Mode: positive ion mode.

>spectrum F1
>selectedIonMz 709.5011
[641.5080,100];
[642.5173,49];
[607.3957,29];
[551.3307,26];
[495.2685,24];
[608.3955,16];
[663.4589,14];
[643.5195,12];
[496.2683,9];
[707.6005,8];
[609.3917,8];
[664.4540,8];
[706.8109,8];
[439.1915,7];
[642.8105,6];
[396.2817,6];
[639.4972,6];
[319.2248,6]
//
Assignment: Tentative composition C37H74O10P+. tR 636 s.
Fragment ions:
663.4589 C35H68O9P+ (loss of C2H6O)
639.4972 C34H72O8P+ (loss of C3H2O2)
607.3957 C31H60O9P+
551.3307 C27H52O9P+
495.2685 C23H44O9P+
319.2248 C20H31O3+

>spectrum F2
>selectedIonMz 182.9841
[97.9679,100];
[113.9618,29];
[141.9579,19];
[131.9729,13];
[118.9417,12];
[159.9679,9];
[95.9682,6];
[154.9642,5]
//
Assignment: Likely inorganic or metal-containing ion. tR 767 s.

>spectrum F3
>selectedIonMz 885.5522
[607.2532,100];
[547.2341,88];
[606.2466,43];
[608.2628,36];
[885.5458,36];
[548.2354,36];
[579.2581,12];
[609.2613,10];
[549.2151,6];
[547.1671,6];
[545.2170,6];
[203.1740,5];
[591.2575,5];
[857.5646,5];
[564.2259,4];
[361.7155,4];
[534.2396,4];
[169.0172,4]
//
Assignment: C55H73N4O6+; most likely C55H72N4O6 as [M+H]+. No structure assigned. tR 688 s.
Ranked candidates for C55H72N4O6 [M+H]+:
C=CC1=C(C)C2=NC1=CC1=NC(=C(CC)C1=CO)C=c1[nH]c3c(c1C)C(=O)C(C(=O)OC)C=3C1=NC(=C2)C(C)C1CCC(=O)OCC=C(C)CCCC(C)CCCC(C)CCCC(C)C, p=0.30
C=CC1=C(C)C2=NC1=CC1=NC(=CC3=NC4=C(C5=NC(=C2)C(C)C5CCC(=O)OCC=C(C)CCCC(C)CCCC(C)CCCC(C)C)C(O)(C(=O)OC)C(=O)C4=C3C)C(CC)=C1C, p=0.07
C=CC1=C2C=C3N=C(C=c4[nH]c5c(c4C)C(=O)C(C(=O)OC)C=5C4=NC(=CC(=N2)C1=CO)C(C)C4CCC(=O)OCC=C(C)CCCC(C)CCCC(C)CCCC(C)C)C(CC)=C3C, p=0.04
not listed, p=0.59
Fragment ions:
885.5458 C55H73N4O6+ precursor
857.5646 C54H73N4O5+ (loss of CO)
608.2628 C35H36N4O6+•
607.2532 C35H35N4O6+
606.2466 C35H34N4O6+•
591.2575 C35H35N4O5+
579.2581 C34H35N4O5+
549.2151 C32H29N4O5+
547.2341 C33H31N4O4+
545.2170 C33H29N4O4+
534.2396 C33H32N3O4+
203.1740 C10H23N2O2+

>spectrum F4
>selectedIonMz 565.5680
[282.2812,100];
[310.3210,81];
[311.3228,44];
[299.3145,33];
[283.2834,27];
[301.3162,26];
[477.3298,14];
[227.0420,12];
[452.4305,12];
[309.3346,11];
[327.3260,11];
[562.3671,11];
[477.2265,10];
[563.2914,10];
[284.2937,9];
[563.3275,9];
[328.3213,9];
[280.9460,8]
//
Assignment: [M+H]+ of C36H72N2O2; a weak lead is N-[2-(hexadecanoylamino)ethyl]octadecanamide, CCCCCCCCCCCCCCCCCC(=O)NCCNC(=O)CCCCCCCCCCCCCCC or something close to it. A better scan would help confirm this. tR 689 s.
Ranked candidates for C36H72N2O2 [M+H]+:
N-[2-(hexadecanoylamino)ethyl]octadecanamide, CCCCCCCCCCCCCCCCCC(=O)NCCNC(=O)CCCCCCCCCCCCCCC, p=0.68
not listed, p=0.32
Fragment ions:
328.3213 C20H42NO2+
327.3260 C21H43O2+
284.2937 C18H38NO+
282.2812 C18H36NO+

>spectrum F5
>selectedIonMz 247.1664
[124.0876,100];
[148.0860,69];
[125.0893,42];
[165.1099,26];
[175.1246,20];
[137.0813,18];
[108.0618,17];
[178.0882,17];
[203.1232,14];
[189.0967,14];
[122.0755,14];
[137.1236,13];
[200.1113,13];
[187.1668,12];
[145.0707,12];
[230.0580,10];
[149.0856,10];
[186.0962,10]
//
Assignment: The ion is C12H19N6+. A better scan would help confirm this. tR 737 s.

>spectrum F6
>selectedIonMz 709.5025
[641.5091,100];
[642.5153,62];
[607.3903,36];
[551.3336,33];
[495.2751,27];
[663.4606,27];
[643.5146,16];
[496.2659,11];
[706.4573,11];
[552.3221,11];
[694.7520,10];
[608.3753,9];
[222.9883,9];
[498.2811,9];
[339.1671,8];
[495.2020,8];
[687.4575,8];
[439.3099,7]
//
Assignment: Tentative composition C37H74O10P+. tR 637 s.
Fragment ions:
663.4606 C35H68O9P+ (loss of C2H6O)
551.3336 C27H52O9P+
495.2751 C23H44O9P+

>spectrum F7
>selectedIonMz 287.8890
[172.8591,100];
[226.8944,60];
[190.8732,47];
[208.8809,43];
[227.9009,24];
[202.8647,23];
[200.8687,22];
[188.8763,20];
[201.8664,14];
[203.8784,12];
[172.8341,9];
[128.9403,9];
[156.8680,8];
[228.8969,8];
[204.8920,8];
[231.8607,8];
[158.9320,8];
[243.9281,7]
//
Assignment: Tentative composition C4H5Cl2KNO5S+. A better scan would help confirm this. Much of the strong signal is not assigned to this ion. tR 751 s.

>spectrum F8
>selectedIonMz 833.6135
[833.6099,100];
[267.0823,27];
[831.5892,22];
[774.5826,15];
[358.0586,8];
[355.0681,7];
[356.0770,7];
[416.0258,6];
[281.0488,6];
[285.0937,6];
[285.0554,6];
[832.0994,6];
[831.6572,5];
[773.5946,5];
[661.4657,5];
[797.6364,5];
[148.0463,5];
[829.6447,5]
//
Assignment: Mass differences fit HCl to 797.6364, C2H4O2 to 773.5946. tR 648 s.

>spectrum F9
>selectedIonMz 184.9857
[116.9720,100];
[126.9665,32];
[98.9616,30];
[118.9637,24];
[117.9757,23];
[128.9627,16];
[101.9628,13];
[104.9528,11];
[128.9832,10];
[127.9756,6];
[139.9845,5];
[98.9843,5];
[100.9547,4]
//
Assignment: Likely inorganic or metal-containing ion. tR 676 s.

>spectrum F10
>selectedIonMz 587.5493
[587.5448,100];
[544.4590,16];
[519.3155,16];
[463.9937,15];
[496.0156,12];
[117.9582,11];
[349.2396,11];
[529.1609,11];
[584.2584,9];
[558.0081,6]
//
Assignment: The ion is C36H72N2NaO2+. This ion alone may not settle the call. tR 686 s.

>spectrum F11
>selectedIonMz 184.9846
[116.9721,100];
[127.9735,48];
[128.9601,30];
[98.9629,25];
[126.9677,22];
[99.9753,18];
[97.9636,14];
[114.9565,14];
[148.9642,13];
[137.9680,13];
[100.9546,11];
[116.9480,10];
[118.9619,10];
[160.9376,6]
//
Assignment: Likely inorganic or metal-containing ion. tR 653 s.

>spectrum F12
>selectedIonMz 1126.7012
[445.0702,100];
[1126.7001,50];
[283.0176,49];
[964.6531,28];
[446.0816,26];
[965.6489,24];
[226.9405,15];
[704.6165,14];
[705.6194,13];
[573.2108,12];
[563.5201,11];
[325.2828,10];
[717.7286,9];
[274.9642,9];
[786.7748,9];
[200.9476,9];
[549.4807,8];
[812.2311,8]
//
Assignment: Tentative composition C54H106NNaO19P+. This ion alone may not settle the call. tR 736 s.

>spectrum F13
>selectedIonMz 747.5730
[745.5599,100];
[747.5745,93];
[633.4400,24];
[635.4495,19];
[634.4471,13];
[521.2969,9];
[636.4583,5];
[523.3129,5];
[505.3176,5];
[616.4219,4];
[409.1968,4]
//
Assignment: Formula candidates: C45H79O8+, score 0.16. tR 674 s.

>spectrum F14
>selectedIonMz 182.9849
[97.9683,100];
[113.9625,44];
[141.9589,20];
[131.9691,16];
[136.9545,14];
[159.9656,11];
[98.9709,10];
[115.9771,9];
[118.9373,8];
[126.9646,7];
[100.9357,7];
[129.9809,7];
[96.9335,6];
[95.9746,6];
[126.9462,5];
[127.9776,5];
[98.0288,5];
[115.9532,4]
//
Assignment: Likely inorganic or metal-containing ion. tR 774 s.

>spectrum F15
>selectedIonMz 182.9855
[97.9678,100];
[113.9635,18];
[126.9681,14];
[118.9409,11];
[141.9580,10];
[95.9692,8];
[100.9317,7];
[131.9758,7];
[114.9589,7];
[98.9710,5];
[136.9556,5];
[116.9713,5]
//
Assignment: Likely inorganic or metal-containing ion. tR 751 s.

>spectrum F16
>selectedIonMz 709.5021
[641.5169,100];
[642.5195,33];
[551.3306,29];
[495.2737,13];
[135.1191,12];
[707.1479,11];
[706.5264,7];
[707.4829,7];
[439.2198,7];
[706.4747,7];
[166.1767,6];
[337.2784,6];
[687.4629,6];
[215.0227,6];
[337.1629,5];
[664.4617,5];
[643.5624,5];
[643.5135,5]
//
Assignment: Tentative composition C37H74O10P+. This ion alone may not settle the call. tR 643 s.
Fragment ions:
551.3306 C27H52O9P+
495.2737 C23H44O9P+
337.1629 C18H25O6+

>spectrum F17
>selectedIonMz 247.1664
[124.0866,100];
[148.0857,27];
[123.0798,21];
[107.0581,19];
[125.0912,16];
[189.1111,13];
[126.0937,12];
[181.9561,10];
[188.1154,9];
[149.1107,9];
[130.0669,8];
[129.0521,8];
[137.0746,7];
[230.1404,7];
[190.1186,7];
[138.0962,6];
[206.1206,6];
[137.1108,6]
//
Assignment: The ion is C12H19N6+. A better scan would help confirm this. tR 735 s.
Fragment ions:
230.1404 C12H16N5+ (loss of NH3)
124.0866 C6H10N3+
123.0798 C6H9N3+•

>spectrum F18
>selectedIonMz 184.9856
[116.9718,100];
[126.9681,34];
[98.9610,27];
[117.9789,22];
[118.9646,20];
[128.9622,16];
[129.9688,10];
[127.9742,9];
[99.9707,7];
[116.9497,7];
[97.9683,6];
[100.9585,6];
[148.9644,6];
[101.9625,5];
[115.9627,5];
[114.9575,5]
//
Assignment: Likely inorganic or metal-containing ion. tR 744 s.

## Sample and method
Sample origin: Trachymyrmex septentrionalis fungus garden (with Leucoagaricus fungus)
MS platform: maXis
This injection: latitude and longitude as deposited: 30.48 N, 84.38 W; method: UPLC C18 reversed phase, maXis Q-TOF, ESI positive; setting: Florida (colony collection site); health: healthy; material: fungus garden; extract: dichloromethane-methanol 2:1
Title: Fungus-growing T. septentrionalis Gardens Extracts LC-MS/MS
Tags: Trachymyrmex septentrionalis
Accession: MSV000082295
